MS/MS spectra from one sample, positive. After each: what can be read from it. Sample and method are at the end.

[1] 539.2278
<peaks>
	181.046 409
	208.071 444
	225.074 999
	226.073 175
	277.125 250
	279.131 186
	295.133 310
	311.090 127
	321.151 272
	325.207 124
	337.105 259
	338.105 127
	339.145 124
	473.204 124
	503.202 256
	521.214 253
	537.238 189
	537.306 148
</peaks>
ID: Mass differences fit H2O to 521.214, 2 H2O to 503.202. Formula: undetermined. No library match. tR 3.1 min.

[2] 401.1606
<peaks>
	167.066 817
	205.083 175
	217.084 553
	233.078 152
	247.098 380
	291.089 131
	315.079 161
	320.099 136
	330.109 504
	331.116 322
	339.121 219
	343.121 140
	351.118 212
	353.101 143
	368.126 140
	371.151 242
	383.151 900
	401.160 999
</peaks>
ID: Mass differences fit H2O to 383.151, CH2O to 371.151. Assigned ions: 383.151 C22H23O6+, 331.116 C18H19O6+, 217.084 C13H13O3+. Tentative composition C22H25O7+. tR 3.1 min.

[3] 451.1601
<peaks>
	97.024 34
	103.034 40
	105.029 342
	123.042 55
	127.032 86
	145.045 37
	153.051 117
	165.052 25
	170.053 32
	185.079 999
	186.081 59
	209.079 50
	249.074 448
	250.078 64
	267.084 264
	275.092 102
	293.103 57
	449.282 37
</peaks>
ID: Assigned ions: 293.103 C15H17O6+, 275.092 C15H15O5+, 267.084 C13H15O6+, 249.074 C13H13O5+, 209.079 C11H13O4+, 185.079 C9H13O4+. Likely formula C22H26O10 ([M+H]+, ion C22H27O10+). (p = 0.74). tR 3.2 min.
Structure candidates for C22H26O10 [M+H]+, most likely first: O=C(OCC1OC(OCC(O)C(O)c2ccc(O)cc2)C(O)C(O)C1O)c1ccccc1, p=0.10 | other, p=0.90

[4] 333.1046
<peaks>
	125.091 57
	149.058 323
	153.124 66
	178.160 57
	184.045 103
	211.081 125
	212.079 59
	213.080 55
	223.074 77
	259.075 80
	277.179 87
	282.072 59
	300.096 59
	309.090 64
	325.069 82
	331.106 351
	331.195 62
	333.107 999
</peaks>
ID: Formula: undetermined. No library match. tR 3.3 min.

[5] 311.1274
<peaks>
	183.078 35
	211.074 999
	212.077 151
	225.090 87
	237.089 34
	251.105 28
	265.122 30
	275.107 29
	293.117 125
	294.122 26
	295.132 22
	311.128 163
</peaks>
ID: Mass differences fit H2O to 293.117. Fragments: 293.117 C19H17O3+, 225.090 C15H13O2+, 211.074 C14H11O2+. Likely formula C19H18O4 ([M+H]+, ion C19H19O4+). (p = 0.75). tR 3.3 min.
Structure candidates for C19H18O4 [M+H]+, most likely first: O=C1CCc2ccc(O)c(c2)-c2cc(ccc2O)CCC(=O)C1 (in silico), p=0.07 | O=C1C=CC(O)Cc2ccc(O)c(c2)-c2cc(ccc2O)CC1, p=0.06 | other, p=0.87

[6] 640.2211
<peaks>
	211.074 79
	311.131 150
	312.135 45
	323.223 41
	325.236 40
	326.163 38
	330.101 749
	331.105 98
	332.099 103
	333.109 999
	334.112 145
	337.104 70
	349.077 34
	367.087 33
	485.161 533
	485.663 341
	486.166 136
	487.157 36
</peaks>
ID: Ranked ion formulas (unconfirmed): C29H38NO15+ (score 0.18, explains 89%). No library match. tR 3.3 min.

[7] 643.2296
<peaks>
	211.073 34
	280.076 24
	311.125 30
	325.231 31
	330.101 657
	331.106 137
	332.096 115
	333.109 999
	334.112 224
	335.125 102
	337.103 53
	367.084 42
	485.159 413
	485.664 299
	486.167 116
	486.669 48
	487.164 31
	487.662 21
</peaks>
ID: Formula: undetermined. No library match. tR 3.3 min.

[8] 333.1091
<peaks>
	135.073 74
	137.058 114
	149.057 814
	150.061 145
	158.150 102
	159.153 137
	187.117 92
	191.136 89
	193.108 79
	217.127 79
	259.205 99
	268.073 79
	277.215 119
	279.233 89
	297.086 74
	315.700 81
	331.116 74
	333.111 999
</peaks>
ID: Tentative composition C19H18NaO4+. This ion alone may not settle the call. (p = 0.78). tR 3.3 min.

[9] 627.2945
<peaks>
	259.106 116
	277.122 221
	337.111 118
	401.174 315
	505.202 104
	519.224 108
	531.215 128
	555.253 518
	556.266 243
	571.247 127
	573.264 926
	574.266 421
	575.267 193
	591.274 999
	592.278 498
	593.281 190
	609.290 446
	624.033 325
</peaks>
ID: Mass differences fit 2 H2O to 591.274, 3 H2O to 573.264. Formula: undetermined. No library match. tR 3.3 min.

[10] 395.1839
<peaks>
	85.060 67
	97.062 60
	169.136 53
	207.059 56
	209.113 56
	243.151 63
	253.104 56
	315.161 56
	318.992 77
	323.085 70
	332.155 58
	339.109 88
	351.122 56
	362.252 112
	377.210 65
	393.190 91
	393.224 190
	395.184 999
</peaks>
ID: The ion is C22H28NaO5+. This ion alone may not settle the call. tR 3.3 min.

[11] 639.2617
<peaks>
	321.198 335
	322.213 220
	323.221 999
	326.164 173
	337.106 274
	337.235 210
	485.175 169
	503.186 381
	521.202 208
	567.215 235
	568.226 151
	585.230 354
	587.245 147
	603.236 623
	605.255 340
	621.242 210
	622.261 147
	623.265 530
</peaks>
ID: Mass differences fit 2 H2O to 603.236, 3 H2O to 585.230. Formula: undetermined. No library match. tR 3.3 min.

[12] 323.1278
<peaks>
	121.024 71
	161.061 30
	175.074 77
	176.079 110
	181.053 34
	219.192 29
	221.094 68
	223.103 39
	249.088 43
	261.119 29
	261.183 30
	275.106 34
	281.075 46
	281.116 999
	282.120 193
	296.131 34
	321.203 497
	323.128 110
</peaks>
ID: Mass differences fit C2H2O to 281.116. Fragment formulas: 281.116 C18H17O3+, 175.074 C11H11O2+. Tentative composition C20H19O4+. (p = 0.59). tR 3.4 min.
Structure candidates for C20H20O5 [M+H-H2O]+, most likely first: Cc1c(CCC(=O)O)c(=O)oc2c(C)c3oc4c(c3cc12)CCCC4, p=0.10 | other, p=0.90

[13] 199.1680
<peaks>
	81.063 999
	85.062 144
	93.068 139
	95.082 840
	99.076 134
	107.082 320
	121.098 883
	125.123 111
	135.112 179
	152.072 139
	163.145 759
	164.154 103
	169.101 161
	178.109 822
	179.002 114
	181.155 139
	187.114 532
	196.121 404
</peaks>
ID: Mass differences fit H2O to 181.155, 2 H2O to 163.145. Formula: undetermined. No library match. tR 3.4 min.

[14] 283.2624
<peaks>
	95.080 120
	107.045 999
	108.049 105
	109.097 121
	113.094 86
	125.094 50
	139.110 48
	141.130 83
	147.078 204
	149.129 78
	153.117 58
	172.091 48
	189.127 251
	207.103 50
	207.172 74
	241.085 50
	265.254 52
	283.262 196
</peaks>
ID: The ion is C18H35O2+. This scan alone may not settle the call. Much of the strong signal is not assigned to this ion. tR 3.5 min.

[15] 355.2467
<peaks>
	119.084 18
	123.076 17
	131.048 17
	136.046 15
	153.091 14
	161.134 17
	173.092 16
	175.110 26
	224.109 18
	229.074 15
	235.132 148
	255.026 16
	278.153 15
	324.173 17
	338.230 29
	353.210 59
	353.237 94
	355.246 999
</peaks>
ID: The ion is C18H36NaO5+. This ion alone may not settle the call. tR 3.5 min.

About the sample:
Source: Homo sapiens
Acquired on: maXis
Material: skin
Clinical group: healthy
Data set: DrugMetabolism
Keywords: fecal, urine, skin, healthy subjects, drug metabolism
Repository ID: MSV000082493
